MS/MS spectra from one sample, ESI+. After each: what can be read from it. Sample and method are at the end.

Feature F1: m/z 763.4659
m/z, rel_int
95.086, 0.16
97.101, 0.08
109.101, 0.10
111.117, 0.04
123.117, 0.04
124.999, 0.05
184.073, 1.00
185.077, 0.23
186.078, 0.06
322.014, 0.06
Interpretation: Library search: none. No formula scored well. Small ions: 109.101 C8H13+, 97.101 C7H13+, 95.086 C7H11+. Elutes at 63.3 min.

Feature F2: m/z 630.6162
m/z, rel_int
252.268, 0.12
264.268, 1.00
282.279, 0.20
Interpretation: A weak lead: Cer 42:2;O2, C42H81NO3, [M+H-H2O]+. Elutes at 63.8 min.
Annotated peaks: 282.279 = C18H36NO+; 264.268 = C18H34N+; 252.268 = C17H34N+

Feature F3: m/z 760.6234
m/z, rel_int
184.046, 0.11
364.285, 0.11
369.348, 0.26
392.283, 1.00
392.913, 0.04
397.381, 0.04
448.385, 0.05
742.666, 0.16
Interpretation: C43H87NO7P+; most likely C43H86NO7P as [M+H]+. No structure assigned. Likely class: Glycerophospholipids. A better scan would help confirm this. Elutes at 64.5 min.
Annotated peaks: 397.381 = C29H49+; 364.285 = C22H38NO3+

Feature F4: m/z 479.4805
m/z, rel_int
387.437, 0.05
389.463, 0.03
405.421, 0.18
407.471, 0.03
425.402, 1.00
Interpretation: Tentative composition C32H63O2+. A better scan would help confirm this. Some main peaks are unassigned, so the spectrum may be mixed. Elutes at 63.7 min.

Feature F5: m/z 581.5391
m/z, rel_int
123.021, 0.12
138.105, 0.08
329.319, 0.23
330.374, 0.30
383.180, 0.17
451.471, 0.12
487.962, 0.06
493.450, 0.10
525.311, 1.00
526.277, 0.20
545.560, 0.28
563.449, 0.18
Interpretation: Tentative composition C37H71O4+. What was isolated is the M+2 isotope of that ion. Elutes at 63.3 min.

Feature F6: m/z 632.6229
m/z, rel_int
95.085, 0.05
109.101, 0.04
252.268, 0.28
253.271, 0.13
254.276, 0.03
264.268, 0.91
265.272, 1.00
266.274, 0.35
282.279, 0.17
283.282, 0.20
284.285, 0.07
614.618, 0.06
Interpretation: Tentative composition C42H80NO2+. What was isolated is the M+2 isotope of that ion. Elutes at 63.9 min.

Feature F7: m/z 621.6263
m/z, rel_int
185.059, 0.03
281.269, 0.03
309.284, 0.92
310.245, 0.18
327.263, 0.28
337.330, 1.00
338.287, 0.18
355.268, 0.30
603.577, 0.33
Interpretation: Ion formula C40H81N2O2+; adduct and structure open. A better scan would help confirm this. Some main peaks are unassigned, so the spectrum may be mixed. Elutes at 64.8 min.

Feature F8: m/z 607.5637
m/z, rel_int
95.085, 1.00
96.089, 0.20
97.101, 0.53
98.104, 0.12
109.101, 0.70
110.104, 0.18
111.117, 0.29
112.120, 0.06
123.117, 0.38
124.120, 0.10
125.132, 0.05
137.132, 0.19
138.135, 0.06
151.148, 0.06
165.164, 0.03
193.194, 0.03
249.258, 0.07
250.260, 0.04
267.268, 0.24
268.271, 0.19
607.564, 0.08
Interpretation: Ion formula C39H75O4+; adduct and structure open. Likely class: Glycerolipids. Elutes at 65.1 min.
Annotated peaks: 607.564 = C39H75O4+ precursor; 267.268 = C18H35O+; 249.258 = C18H33+; 151.148 = C11H19+; 137.132 = C10H17+; 125.132 = C9H17+; 123.117 = C9H15+; 111.117 = C8H15+; 109.101 = C8H13+; 97.101 = C7H13+; 95.085 = C7H11+

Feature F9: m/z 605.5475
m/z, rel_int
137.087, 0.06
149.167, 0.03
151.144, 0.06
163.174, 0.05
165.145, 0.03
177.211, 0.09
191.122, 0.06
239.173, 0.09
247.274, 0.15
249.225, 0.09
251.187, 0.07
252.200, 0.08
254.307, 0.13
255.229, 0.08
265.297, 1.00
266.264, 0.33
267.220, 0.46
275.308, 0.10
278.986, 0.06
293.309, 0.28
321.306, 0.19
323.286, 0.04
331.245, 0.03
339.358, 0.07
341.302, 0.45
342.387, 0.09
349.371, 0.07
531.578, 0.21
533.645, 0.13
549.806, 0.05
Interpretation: Tentative composition C39H73O4+. Elutes at 63.3 min.

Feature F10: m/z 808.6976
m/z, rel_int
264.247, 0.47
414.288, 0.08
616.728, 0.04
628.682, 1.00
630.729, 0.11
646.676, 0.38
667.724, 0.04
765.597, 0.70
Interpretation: Ion formula C49H94NO7+; adduct and structure open. A better scan would help confirm this. Elutes at 64.3 min.

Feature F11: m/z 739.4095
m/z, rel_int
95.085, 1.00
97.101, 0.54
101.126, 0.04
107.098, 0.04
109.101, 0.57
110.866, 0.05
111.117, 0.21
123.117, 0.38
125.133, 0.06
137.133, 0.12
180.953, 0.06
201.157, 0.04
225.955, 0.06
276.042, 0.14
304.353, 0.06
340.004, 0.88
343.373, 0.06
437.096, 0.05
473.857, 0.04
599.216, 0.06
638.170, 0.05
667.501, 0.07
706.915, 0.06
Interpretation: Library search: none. No formula scored well. Small ions: 137.133 C10H17+, 125.133 C9H17+, 123.117 C9H15+, 111.117 C8H15+, 109.101 C8H13+, 97.101 C7H13+, 95.085 C7H11+. Elutes at 63.1 min.

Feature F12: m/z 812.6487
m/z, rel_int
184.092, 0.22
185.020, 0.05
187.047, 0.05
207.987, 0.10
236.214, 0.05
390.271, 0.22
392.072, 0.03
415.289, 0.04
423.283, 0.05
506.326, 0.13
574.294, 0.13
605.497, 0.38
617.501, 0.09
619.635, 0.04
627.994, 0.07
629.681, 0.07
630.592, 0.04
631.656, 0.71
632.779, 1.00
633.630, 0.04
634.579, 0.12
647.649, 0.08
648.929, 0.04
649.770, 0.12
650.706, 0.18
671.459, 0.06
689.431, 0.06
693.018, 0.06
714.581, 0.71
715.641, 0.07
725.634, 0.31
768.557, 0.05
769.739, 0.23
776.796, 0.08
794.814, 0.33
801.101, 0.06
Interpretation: Ion formula C47H91NO7P+; adduct and structure open. A better scan would help confirm this. Elutes at 64.3 min.

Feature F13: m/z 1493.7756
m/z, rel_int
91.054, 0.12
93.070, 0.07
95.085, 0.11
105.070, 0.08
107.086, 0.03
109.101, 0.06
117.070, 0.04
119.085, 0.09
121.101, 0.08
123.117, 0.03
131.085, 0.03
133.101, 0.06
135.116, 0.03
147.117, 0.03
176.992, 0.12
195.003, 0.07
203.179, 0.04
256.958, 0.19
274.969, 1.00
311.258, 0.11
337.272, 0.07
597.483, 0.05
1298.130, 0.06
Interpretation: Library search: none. No formula scored well. Small ions: 133.101 C10H13+, 121.101 C9H13+, 119.085 C9H11+, 109.101 C8H13+, 105.070 C8H9+, 95.085 C7H11+, 93.070 C7H9+, 91.054 C7H7+. Elutes at 64.1 min.

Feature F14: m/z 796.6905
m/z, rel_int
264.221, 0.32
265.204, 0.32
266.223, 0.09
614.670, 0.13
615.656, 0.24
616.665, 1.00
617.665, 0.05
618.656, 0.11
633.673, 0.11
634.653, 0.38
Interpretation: Tentative composition C48H92NO7+. What was isolated is the M+2 isotope of that ion. Elutes at 63.2 min.

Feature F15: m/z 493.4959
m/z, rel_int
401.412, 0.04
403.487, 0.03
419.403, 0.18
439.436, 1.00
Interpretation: Tentative composition C33H65O2+. This ion alone may not settle the call. Some main peaks are unassigned, so the spectrum may be mixed. Elutes at 64.8 min.

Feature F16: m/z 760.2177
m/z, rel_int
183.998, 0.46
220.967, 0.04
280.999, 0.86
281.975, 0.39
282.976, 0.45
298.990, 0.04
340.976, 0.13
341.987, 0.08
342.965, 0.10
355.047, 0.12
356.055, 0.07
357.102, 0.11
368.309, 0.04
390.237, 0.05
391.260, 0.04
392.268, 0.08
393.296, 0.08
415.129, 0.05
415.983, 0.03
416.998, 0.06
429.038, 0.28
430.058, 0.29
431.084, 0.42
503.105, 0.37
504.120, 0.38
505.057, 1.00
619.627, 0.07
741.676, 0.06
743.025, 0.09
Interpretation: Reads as siloxane background ion. A better scan would help confirm this. Elutes at 63.4 min.

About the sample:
Organism: Mus musculus
Acquired on: LTQ Orbitrap Velos
Preparation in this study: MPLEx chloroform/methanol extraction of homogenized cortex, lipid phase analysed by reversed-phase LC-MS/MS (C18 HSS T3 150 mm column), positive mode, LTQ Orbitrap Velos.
Extract: MPLEx chloroform/methanol, lipid phase
Time: 2 days
Material: brain cortex
Treatment: West Nile virus E218A mutant
Method: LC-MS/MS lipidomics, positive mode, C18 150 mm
Strain: C57BL/6J
Project: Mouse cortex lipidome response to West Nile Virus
Keywords: omics, lipidomics, WNV
